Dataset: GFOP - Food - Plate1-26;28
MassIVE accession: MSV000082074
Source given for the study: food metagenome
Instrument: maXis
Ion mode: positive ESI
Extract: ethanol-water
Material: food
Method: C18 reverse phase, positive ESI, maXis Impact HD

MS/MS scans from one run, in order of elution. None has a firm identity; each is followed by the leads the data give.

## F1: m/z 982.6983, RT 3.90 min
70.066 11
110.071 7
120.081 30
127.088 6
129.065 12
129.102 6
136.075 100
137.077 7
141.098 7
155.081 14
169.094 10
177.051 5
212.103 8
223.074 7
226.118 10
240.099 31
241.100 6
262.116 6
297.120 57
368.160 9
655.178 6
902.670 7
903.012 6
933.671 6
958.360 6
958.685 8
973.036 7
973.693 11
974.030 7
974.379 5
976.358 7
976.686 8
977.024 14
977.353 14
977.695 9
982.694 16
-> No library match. Formula: undetermined. Low-mass fragments fit 129.102 C6H13N2O+, 129.065 C5H9N2O2+, 120.081 C8H10N+. Possible markers: 120.081 (phenylalanine immonium).

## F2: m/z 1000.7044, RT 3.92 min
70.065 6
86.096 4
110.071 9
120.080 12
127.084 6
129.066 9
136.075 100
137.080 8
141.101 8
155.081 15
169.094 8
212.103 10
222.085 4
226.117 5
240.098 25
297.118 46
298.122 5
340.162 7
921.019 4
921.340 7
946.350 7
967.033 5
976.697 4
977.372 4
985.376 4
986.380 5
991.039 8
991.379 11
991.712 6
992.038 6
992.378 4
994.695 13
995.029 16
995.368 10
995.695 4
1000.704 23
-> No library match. Formula: undetermined. Low-mass fragments fit 120.080 C8H10N+, 70.065 C4H8N+.

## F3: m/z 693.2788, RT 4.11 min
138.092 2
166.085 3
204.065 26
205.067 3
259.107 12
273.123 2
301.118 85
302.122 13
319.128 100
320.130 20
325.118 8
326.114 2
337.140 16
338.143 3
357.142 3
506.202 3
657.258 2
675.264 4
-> Ion C35H41N4O11+, likely [M+H]+ of C35H40N4O11; structure open.
Peak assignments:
- 325.118: C18H17N2O4+
- 319.128: C16H19N2O5+
- 301.118: C16H17N2O4+
- 259.107: C14H15N2O3+
- 204.065: C11H10NO3+
Structure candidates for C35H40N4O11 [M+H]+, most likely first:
- COC(=O)C1C(=O)c2c([nH]c(Cc3[nH]c(C=O)c(C)c3CCO)c2C)C1c1[nH]c(C=C2NC(=O)C(C(O)CO)=C2CO)c(C)c1CCC(=O)O (in silico) 11%
- something else 89%
